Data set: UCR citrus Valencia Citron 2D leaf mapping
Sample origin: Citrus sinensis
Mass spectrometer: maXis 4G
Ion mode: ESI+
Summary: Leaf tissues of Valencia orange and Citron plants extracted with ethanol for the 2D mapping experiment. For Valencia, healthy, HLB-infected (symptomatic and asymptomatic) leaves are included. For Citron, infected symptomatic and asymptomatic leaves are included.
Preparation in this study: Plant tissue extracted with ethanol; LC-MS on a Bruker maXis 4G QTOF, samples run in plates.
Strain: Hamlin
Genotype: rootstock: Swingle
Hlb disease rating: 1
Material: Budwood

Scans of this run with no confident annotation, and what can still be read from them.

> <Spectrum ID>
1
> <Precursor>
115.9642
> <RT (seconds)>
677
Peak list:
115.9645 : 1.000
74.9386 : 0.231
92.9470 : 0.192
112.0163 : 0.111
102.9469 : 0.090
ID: Reads as inorganic or metal-containing ion. This scan alone may not settle the call.

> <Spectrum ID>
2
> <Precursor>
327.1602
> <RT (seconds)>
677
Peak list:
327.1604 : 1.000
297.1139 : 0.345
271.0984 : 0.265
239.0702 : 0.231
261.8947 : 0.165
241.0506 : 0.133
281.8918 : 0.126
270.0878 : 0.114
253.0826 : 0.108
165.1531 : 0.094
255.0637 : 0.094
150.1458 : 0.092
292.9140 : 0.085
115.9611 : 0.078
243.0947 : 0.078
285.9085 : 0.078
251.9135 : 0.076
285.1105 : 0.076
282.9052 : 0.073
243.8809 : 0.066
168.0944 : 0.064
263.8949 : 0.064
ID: Tentative composition C20H23O4+.

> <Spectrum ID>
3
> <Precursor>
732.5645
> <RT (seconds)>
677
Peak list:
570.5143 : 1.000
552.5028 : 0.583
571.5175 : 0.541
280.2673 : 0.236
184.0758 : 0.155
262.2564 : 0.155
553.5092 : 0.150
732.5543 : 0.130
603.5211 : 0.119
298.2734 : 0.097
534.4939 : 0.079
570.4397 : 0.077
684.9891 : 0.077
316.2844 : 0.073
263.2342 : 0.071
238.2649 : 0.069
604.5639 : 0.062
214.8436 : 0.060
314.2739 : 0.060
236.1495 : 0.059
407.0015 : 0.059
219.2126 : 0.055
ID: Ion formula C40H78NO10+; adduct and structure open. Class: Sphingolipids.
Peak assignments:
- 732.5543 C40H78NO10+ precursor
- 603.5211 C35H71O7+
- 570.4397 C32H60NO7+
- 552.5028 C34H66NO4+
- 316.2844 C18H38NO3+
- 298.2734 C18H36NO2+
- 236.1495 C10H22NO5+
- 184.0758 C12H10NO+

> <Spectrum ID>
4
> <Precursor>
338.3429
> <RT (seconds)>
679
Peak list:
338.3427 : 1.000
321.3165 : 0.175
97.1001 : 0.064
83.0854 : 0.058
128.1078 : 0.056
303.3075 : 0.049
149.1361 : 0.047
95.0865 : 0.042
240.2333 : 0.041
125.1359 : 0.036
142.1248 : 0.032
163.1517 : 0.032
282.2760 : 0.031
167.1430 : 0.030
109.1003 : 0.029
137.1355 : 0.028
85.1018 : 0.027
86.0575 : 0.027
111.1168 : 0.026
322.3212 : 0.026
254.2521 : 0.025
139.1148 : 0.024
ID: Likely the lipid FA 22:1 amide (C22H43NO, [M+H]+).
Peak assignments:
- 338.3427 C22H44NO+ precursor
- 321.3165 C22H41O+ (NH3 lost)
- 240.2333 C15H30NO+ (C7H14 lost)
- 167.1430 C11H19O+
- 128.1078 C7H14NO+
- 111.1168 C8H15+
- 109.1003 C8H13+
- 97.1001 C7H13+
- 95.0865 C7H11+
- 85.1018 C6H13+
- 83.0854 C6H11+

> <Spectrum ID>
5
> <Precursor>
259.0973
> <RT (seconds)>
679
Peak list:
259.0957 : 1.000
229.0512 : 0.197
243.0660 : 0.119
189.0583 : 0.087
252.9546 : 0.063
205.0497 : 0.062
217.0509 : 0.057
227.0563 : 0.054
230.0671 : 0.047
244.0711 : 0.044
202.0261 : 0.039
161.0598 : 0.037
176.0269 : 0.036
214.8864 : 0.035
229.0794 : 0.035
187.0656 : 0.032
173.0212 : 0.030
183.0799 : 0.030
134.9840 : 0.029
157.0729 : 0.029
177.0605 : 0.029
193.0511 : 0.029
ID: Tentative composition C15H15O4+.

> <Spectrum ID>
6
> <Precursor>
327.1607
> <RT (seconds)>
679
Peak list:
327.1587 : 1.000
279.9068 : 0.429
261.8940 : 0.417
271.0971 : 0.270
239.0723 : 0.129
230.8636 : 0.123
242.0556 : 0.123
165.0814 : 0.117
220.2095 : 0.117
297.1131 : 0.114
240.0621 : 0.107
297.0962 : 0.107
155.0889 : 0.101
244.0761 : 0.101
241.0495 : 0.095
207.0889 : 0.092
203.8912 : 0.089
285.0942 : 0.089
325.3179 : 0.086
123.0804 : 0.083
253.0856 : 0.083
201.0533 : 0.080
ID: Ion formula C20H23O4+; adduct and structure open. This scan alone may not settle the call.

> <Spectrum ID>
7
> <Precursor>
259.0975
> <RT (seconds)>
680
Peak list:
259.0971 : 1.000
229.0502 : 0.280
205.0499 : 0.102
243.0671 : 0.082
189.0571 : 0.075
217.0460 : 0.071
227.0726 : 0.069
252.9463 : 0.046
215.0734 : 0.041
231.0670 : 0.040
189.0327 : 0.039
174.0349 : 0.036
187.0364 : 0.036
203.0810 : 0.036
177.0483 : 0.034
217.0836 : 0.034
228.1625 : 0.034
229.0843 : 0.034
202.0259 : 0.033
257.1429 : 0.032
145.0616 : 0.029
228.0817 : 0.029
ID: Tentative composition C15H15O4+.
Peak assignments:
- 259.0971 C15H15O4+ precursor
- 243.0671 C14H11O4+ (CH4 lost)
- 231.0670 C13H11O4+ (C2H4 lost)
- 229.0843 C14H13O3+ (CH2O lost)
- 229.0502 C13H9O4+ (C2H6 lost)
- 205.0499 C11H9O4+ (C4H6 lost)

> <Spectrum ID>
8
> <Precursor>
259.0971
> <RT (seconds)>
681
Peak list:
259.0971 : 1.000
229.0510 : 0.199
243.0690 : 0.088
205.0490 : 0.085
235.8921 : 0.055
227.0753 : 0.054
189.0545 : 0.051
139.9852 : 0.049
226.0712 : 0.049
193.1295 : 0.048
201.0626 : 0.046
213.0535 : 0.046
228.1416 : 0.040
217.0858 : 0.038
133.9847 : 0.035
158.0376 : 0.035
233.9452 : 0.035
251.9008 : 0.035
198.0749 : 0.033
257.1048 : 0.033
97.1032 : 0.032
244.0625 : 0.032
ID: Tentative composition C15H15O4+.

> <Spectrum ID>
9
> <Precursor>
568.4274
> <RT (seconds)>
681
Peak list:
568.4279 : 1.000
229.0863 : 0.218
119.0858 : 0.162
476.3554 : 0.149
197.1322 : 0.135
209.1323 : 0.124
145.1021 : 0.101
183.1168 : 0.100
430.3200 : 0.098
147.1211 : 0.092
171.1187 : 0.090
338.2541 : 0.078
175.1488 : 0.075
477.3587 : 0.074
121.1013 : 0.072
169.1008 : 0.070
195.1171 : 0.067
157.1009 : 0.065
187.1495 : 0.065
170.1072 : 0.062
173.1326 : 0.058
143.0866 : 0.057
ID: Low-mass fragments fit 173.1326 C13H17+, 157.1009 C12H13+, 121.1013 C9H13+, 119.0858 C9H11+. Formula: undetermined. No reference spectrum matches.

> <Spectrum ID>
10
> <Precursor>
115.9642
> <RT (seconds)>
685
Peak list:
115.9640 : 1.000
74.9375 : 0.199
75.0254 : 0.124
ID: Reads as inorganic or metal-containing ion. This scan alone may not settle the call.

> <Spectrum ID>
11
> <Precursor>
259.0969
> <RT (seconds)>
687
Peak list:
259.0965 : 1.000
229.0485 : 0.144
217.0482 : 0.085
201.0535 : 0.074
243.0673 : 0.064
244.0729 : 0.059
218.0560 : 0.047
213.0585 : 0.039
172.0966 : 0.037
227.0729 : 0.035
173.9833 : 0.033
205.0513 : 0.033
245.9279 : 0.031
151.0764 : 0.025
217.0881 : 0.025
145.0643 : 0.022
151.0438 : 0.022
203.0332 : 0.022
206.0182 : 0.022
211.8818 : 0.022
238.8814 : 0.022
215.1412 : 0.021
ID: Ion formula C15H15O4+; adduct and structure open.

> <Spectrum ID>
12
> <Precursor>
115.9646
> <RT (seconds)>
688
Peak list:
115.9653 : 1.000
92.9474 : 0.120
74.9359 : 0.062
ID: Probably not a sample metabolite as such: nickel adduct ion, NiC2H4NO+.

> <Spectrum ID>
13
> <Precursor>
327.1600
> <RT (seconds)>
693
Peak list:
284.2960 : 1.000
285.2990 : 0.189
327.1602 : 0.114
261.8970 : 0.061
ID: Tentative composition C20H23O4+. Some main peaks are unassigned, so the spectrum may be mixed.

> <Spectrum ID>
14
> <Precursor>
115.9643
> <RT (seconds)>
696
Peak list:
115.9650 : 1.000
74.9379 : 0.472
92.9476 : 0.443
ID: Reads as inorganic or metal-containing ion. This scan alone may not settle the call.

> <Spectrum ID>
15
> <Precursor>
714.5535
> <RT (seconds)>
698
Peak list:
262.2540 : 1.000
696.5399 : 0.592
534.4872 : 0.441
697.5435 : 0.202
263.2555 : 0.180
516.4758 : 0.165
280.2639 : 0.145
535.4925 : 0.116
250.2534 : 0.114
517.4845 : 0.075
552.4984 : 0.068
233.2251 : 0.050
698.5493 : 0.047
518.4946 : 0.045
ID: Tentatively the lipid HexCer 34:2;O3 (C40H75NO9, [M+H]+).
Peak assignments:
- 696.5399 C40H74NO8+ (H2O lost)
- 552.4984 C34H66NO4+
- 534.4872 C34H64NO3+
- 518.4946 C34H64NO2+
- 517.4845 C31H65O5+
- 516.4758 C34H62NO2+
- 280.2639 C18H34NO+
- 262.2540 C18H32N+
- 250.2534 C17H32N+
- 233.2251 C17H29+

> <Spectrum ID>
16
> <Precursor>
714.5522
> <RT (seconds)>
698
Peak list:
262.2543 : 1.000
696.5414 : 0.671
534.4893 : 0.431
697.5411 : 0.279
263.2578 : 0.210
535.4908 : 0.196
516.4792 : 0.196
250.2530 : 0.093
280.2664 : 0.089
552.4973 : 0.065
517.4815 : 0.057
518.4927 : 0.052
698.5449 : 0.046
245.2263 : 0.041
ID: Tentatively the lipid HexCer 34:2;O3 (C40H75NO9, [M+H]+).
Peak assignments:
- 696.5414 C40H74NO8+ (H2O lost)
- 552.4973 C34H66NO4+
- 534.4893 C34H64NO3+
- 518.4927 C34H64NO2+
- 516.4792 C34H62NO2+
- 262.2543 C18H32N+
- 250.2530 C17H32N+
- 245.2263 C18H29+

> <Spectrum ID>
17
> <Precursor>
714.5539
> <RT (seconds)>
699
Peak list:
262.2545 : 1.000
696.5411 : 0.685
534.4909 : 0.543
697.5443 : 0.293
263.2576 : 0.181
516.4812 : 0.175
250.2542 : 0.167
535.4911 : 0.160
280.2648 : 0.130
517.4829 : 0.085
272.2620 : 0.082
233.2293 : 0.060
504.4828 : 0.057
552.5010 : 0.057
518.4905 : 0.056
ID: Tentatively the lipid HexCer 34:2;O3 (C40H75NO9, [M+H]+).
Peak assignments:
- 696.5411 C40H74NO8+ (H2O lost)
- 552.5010 C34H66NO4+
- 535.4911 C38H63O+
- 534.4909 C34H64NO3+
- 518.4905 C34H64NO2+
- 516.4812 C34H62NO2+
- 280.2648 C18H34NO+
- 262.2545 C18H32N+
- 250.2542 C17H32N+

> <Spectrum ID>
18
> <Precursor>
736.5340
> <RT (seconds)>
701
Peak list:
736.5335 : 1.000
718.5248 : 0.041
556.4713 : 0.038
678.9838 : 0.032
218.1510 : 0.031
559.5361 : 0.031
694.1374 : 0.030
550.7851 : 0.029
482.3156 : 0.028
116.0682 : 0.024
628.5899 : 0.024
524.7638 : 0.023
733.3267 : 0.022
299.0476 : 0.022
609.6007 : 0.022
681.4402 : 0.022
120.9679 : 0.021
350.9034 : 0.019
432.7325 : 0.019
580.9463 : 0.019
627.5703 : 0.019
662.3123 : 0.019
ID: Tentative composition C40H75NNaO9+. Another ion of the same compound would help confirm this.

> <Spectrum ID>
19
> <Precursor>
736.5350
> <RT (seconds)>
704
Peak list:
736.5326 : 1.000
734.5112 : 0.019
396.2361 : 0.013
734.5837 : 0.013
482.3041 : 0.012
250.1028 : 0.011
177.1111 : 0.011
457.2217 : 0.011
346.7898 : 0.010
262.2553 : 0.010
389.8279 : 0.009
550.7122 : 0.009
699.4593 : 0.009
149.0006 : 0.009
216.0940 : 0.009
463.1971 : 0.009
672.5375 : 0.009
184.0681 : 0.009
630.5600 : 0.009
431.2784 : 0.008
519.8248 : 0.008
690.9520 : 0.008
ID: Ion formula C40H75NNaO9+; adduct and structure open. Another ion of the same compound would help confirm this.

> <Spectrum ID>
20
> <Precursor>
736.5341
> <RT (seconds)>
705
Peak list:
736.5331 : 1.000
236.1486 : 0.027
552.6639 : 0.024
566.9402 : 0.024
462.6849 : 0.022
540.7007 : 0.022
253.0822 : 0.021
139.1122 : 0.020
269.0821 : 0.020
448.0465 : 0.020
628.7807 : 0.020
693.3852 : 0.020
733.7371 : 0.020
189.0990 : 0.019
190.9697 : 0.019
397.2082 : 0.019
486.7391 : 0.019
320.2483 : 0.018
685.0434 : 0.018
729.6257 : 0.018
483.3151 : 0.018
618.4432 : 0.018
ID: Ion formula C40H75NNaO9+; adduct and structure open. Another ion of the same compound would help confirm this.

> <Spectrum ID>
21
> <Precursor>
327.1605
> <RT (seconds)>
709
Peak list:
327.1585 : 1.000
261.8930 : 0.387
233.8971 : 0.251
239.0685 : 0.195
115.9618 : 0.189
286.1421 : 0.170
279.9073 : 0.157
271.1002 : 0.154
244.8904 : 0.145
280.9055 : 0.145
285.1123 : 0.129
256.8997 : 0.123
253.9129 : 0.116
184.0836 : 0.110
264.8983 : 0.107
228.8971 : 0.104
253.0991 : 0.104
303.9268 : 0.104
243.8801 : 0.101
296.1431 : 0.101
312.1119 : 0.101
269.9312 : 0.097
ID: Ion formula C20H23O4+; adduct and structure open. This scan alone may not settle the call. Some main peaks are unassigned, so the spectrum may be mixed.

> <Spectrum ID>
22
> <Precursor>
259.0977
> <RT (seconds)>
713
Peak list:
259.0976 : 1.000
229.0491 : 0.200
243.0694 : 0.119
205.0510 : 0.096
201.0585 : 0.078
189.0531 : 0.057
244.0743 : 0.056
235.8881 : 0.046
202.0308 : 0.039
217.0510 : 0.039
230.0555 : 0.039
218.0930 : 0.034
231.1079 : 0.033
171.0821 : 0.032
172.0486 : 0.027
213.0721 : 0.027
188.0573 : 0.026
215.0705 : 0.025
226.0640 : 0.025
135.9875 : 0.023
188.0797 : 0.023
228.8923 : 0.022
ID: Likely formula C15H14O4 ([M+H]+, ion C15H15O4+).
Peak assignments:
- 259.0976 C15H15O4+ precursor
- 229.0491 C13H9O4+ (C2H6 lost)
- 217.0510 C12H9O4+ (C3H6 lost)
- 215.0705 C13H11O3+ (C2H4O lost)
- 205.0510 C11H9O4+ (C4H6 lost)
- 189.0531 C11H9O3+ (C4H6O lost)
Ranked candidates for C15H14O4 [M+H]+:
- Alloxanthoxyletin, COc1cc2oc(=O)ccc2c2c1C=CC(C)(C)O2, p=4%
- Luvangetin, COc1c2c(cc3ccc(=O)oc13)C=CC(C)(C)O2, p=4%
- 5-Methoxyseselin, COc1cc2c(c3oc(=O)ccc13)C=CC(C)(C)O2, p=4%
- other, p=88%
